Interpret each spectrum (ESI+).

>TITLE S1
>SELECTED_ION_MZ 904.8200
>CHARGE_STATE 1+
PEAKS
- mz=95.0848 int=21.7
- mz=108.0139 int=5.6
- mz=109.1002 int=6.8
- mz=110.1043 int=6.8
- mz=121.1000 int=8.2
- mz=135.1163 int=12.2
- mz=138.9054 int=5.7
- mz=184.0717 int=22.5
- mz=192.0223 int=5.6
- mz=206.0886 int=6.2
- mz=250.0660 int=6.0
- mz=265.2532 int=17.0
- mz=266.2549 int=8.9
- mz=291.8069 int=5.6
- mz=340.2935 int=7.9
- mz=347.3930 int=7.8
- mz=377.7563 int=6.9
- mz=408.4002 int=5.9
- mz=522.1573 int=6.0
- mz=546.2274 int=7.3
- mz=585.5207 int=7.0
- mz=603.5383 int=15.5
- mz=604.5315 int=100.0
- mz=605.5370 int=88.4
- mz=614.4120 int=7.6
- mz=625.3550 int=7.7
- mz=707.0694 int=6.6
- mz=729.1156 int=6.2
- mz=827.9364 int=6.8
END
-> Best ion formula, uncertain: C57H108NO6+. What was isolated is the M+2 isotope of that ion. RT = 68.7 min

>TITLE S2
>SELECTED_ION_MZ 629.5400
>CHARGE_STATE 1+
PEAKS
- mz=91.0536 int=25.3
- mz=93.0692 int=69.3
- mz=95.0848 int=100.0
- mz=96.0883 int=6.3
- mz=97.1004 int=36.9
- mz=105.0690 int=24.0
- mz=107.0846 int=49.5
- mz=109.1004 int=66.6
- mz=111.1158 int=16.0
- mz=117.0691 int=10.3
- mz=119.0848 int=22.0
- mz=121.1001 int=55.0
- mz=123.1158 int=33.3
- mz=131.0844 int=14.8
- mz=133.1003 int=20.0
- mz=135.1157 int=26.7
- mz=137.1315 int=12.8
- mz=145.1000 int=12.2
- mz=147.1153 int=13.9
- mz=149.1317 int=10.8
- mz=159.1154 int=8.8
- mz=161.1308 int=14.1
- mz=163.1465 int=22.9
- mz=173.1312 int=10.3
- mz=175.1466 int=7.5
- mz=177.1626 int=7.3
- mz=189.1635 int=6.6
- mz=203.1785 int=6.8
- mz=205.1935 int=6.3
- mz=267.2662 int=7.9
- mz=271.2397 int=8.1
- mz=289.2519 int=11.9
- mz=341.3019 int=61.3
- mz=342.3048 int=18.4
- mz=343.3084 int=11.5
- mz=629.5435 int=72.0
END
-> Ranked ion formulas (unconfirmed): C36H73N2O6+ 0.50. If C36H73N2O6+: main product ions: 341.3019 C21H41O3+, 271.2397 C20H31+, 267.2662 C18H35O+, 205.1935 C15H25+, 203.1785 C15H23+, 177.1626 C13H21+, 175.1466 C13H19+, 173.1312 C13H17+, 163.1465 C12H19+, 161.1308 C12H17+, 159.1154 C12H15+, 149.1317 C11H17+, 147.1153 C11H15+, 145.1000 C11H13+, 137.1315 C10H17+, 135.1157 C10H15+, 133.1003 C10H13+, 131.0844 C10H11+, 123.1158 C9H15+, 121.1001 C9H13+, 119.0848 C9H11+, 117.0691 C9H9+, 111.1158 C8H15+, 109.1004 C8H13+, 107.0846 C8H11+, 105.0690 C8H9+, 97.1004 C7H13+, 95.0848 C7H11+, 93.0692 C7H9+, 91.0536 C7H7+. RT = 63.8 min

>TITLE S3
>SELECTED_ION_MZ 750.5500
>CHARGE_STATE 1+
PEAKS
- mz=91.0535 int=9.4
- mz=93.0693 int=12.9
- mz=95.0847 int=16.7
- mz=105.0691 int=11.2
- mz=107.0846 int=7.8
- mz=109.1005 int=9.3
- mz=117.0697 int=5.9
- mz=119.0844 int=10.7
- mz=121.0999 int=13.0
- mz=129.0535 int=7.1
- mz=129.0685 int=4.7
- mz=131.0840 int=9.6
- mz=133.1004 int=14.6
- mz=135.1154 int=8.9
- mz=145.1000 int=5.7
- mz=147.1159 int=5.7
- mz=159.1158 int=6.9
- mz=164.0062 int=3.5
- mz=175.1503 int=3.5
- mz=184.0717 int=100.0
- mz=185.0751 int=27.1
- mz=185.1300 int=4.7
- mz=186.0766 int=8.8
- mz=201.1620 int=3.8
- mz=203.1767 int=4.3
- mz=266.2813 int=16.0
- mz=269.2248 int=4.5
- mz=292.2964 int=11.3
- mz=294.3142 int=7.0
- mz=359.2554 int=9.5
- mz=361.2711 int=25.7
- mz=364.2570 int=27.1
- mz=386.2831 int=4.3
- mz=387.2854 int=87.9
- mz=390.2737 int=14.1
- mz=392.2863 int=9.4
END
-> By mass alone: 159.1158 C12H15+, 147.1159 C11H15+, 145.1000 C11H13+, 135.1154 C10H15+, 133.1004 C10H13+, 131.0840 C10H11+, 129.0535 C6H9O3+, 121.0999 C9H13+, 119.0844 C9H11+, 117.0697 C9H9+, 109.1005 C8H13+, 107.0846 C8H11+, 105.0691 C8H9+, 95.0847 C7H11+, 93.0693 C7H9+, 91.0535 C7H7+. RT = 64.5 min

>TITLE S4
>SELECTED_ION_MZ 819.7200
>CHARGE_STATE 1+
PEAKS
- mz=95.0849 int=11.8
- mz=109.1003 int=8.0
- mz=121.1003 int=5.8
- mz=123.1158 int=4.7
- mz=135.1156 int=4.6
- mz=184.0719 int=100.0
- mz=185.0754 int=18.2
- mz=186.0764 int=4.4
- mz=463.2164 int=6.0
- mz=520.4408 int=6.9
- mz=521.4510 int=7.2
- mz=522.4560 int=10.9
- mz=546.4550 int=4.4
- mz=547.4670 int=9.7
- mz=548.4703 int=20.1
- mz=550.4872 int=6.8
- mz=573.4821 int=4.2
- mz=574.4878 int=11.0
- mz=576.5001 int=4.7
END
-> By mass alone: 121.1003 C9H13+, 109.1003 C8H13+, 95.0849 C7H11+. RT = 64.9 min

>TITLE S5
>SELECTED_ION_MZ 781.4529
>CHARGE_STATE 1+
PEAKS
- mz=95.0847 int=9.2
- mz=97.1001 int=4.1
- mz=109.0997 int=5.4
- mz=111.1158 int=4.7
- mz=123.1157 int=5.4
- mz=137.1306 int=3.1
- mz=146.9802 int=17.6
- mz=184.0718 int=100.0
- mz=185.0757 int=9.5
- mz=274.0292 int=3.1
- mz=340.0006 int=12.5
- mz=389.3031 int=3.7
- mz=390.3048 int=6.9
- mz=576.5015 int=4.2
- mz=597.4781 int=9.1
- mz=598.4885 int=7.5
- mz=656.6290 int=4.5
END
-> By mass alone: 123.1157 C9H15+, 109.0997 C8H13+, 95.0847 C7H11+. RT = 64.5 min

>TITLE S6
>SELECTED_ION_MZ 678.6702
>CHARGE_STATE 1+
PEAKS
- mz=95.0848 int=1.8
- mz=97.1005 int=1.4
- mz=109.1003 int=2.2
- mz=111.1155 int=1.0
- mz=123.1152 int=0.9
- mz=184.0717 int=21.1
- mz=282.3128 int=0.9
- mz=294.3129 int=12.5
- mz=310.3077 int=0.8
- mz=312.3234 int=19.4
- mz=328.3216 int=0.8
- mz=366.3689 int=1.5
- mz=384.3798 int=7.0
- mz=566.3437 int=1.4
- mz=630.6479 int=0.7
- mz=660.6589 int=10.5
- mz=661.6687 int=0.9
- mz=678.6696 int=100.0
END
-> Precursor loses H2O to 660.6589. By mass alone: 109.1003 C8H13+, 97.1005 C7H13+, 95.0848 C7H11+. RT = 63.2 min

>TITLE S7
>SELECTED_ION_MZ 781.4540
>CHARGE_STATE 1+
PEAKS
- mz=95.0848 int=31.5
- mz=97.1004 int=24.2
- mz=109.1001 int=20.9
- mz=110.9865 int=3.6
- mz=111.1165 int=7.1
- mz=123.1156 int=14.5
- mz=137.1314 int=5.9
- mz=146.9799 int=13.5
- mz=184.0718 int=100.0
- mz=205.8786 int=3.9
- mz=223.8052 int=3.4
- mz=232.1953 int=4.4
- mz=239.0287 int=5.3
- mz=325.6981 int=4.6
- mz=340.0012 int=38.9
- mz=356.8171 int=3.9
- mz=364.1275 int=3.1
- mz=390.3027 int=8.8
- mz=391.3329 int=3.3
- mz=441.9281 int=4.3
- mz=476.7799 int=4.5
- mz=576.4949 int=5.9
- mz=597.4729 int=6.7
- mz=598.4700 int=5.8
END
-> By mass alone: 137.1314 C10H17+, 123.1156 C9H15+, 111.1165 C8H15+, 109.1001 C8H13+, 97.1004 C7H13+, 95.0848 C7H11+. RT = 63.4 min

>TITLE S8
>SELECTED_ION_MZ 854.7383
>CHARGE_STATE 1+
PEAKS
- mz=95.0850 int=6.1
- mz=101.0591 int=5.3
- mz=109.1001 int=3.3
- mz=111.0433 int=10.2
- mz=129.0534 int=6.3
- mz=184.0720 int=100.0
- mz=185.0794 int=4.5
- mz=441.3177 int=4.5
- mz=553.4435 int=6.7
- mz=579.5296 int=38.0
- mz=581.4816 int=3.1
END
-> By mass alone: 111.0433 C6H7O2+, 101.0591 C5H9O2+, 95.0850 C7H11+. RT = 64.1 min

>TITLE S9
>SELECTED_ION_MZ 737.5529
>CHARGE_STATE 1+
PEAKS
- mz=109.1004 int=4.8 C8H13+
- mz=129.1412 int=4.7
- mz=155.0094 int=10.5 C3H8O5P+
- mz=184.0718 int=100.0 C5H15NO4P+
- mz=185.0753 int=28.4
- mz=186.0761 int=28.1
- mz=187.0793 int=6.9
- mz=197.8781 int=4.2
- mz=325.0501 int=5.1
- mz=328.1356 int=4.4
- mz=338.7013 int=4.6
- mz=395.2620 int=5.7
- mz=502.9448 int=4.7
- mz=684.4634 int=6.4
END
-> Probably SM 37:5;O2, C42H77N2O6P, as [M+H]+. Confidence 0.75. RT = 64.8 min

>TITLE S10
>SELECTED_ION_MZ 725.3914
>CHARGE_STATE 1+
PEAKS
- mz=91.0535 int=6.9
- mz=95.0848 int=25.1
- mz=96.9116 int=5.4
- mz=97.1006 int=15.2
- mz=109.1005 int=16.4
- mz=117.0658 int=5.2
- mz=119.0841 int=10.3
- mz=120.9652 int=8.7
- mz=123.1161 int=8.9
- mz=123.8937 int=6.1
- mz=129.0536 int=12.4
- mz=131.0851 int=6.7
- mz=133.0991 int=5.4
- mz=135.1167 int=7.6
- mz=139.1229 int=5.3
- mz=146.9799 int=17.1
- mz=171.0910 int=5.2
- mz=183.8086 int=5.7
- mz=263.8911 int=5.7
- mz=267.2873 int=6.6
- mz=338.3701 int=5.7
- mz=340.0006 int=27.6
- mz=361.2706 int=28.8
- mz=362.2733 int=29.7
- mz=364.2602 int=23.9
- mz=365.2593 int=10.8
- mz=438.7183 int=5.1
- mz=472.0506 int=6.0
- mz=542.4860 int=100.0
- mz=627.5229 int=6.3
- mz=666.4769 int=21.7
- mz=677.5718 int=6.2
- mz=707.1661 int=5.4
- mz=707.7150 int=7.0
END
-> By mass alone: 171.0910 C11H11N2+, 131.0851 C10H11+, 129.0536 C6H9O3+, 123.1161 C9H15+, 119.0841 C9H11+, 109.1005 C8H13+, 97.1006 C7H13+, 95.0848 C7H11+, 91.0535 C7H7+. RT = 63.8 min

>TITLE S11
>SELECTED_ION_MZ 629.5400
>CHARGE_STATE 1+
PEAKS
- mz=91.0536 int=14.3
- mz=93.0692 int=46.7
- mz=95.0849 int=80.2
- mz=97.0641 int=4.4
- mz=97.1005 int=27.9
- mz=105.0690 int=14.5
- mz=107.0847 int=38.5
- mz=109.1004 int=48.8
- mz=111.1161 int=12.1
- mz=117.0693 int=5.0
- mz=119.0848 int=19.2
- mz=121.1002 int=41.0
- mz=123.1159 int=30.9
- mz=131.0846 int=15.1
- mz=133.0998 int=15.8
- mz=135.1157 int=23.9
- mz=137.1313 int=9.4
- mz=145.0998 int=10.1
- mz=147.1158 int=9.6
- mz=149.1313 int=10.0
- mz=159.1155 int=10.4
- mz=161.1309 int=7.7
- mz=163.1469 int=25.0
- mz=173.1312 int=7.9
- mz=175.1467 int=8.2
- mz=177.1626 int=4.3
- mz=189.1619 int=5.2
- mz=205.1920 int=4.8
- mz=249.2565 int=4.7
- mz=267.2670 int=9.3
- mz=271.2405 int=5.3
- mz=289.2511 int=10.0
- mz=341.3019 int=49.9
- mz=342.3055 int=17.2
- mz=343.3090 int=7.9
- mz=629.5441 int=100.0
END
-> Ranked ion formulas (unconfirmed): C36H73N2O6+ 0.58. If C36H73N2O6+: assigned ions: 341.3019 C21H41O3+, 289.2511 C20H33O+, 271.2405 C20H31+, 267.2670 C18H35O+, 249.2565 C18H33+, 189.1619 C14H21+, 177.1626 C13H21+, 175.1467 C13H19+, 173.1312 C13H17+, 163.1469 C12H19+, 161.1309 C12H17+, 159.1155 C12H15+, 149.1313 C11H17+, 147.1158 C11H15+, 145.0998 C11H13+, 137.1313 C10H17+, 135.1157 C10H15+, 133.0998 C10H13+, 131.0846 C10H11+, 123.1159 C9H15+, 121.1002 C9H13+, 119.0848 C9H11+, 117.0693 C9H9+, 111.1161 C8H15+, 109.1004 C8H13+, 107.0847 C8H11+, 105.0690 C8H9+, 97.1005 C7H13+, 97.0641 C6H9O+, 95.0849 C7H11+, 93.0692 C7H9+, 91.0536 C7H7+. RT = 64.8 min

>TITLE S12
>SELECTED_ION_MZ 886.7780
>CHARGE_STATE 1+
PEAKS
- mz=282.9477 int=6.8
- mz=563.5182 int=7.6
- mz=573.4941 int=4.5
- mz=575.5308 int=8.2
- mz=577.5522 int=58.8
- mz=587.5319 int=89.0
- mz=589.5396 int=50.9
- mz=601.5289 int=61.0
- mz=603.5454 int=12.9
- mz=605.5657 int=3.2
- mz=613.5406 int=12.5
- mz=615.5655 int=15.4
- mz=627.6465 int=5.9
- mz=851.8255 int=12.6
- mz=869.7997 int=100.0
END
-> Best ion formula, uncertain: C56H104NO6+. RT = 67.1 min

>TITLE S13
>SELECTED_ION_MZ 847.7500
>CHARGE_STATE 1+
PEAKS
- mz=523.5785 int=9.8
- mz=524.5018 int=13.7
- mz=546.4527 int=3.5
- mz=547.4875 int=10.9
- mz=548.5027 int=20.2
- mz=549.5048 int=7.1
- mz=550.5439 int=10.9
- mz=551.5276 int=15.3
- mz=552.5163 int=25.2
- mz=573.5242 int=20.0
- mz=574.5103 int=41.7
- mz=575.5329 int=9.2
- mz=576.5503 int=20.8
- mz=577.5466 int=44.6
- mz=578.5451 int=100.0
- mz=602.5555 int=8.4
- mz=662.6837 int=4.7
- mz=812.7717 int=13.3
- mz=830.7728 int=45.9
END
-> Ion formula C53H100NO6+; adduct and structure open. What was isolated is the M+1 isotope of that ion. RT = 67.3 min

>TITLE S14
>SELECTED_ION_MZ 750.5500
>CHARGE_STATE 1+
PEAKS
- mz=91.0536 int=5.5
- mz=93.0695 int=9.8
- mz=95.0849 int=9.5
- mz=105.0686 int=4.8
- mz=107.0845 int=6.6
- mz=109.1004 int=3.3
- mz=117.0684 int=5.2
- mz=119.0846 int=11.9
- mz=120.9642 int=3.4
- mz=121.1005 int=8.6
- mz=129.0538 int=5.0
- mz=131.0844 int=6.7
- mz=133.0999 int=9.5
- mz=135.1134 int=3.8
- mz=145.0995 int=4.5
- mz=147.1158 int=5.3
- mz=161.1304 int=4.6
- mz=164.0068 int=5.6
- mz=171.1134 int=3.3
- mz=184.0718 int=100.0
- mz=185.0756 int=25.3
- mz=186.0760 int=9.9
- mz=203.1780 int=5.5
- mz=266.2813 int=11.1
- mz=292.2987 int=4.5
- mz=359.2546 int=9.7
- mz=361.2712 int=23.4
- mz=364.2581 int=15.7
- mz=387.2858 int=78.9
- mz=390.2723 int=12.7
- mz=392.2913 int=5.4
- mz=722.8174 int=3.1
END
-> By mass alone: 147.1158 C11H15+, 133.0999 C10H13+, 131.0844 C10H11+, 129.0538 C6H9O3+, 121.1005 C9H13+, 119.0846 C9H11+, 117.0684 C9H9+, 107.0845 C8H11+, 95.0849 C7H11+, 93.0695 C7H9+, 91.0536 C7H7+. RT = 67.0 min

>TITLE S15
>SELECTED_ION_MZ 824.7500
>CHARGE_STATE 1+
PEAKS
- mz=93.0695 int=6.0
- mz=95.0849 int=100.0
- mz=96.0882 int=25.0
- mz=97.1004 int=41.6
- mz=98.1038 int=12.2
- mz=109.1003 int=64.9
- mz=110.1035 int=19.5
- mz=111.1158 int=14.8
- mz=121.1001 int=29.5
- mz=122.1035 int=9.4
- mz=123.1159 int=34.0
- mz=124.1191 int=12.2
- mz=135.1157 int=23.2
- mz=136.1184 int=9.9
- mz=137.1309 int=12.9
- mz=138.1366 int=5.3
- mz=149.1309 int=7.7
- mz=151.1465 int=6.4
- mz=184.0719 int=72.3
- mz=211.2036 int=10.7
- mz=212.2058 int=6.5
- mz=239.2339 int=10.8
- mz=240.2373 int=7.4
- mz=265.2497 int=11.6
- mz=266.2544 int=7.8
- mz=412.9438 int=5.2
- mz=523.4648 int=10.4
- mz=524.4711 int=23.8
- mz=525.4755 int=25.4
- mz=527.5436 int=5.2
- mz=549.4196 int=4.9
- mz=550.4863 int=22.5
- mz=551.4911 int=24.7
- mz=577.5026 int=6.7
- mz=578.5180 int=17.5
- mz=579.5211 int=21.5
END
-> By mass alone: 151.1465 C11H19+, 149.1309 C11H17+, 137.1309 C10H17+, 135.1157 C10H15+, 123.1159 C9H15+, 121.1001 C9H13+, 111.1158 C8H15+, 109.1003 C8H13+, 97.1004 C7H13+, 95.0849 C7H11+, 93.0695 C7H9+. RT = 67.6 min

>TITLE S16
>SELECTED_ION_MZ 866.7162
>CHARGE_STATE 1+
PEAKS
- mz=293.2094 int=3.9
- mz=311.1962 int=6.9
- mz=521.4890 int=100.0 C34H65O3+
- mz=593.5668 int=3.7
- mz=595.4966 int=10.8
- mz=621.5324 int=9.2
- mz=807.6684 int=7.5
- mz=849.7385 int=26.9
END
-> Best ion formula, uncertain: C55H96NO6+. RT = 63.8 min

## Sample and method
Organism: Homo sapiens
Acquired on: LTQ Orbitrap Velos
Study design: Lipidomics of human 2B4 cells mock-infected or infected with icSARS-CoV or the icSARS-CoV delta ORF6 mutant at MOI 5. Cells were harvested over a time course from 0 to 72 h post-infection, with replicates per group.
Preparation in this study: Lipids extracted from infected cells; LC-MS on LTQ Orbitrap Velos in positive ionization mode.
Material: cells
Time: 24 h post-infection
Treatment: icSARS-CoV infection
Dose: MOI 5
Method: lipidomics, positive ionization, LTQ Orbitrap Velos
Strain: 2B4
Dataset: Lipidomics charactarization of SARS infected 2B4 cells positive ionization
Tags: proteomics
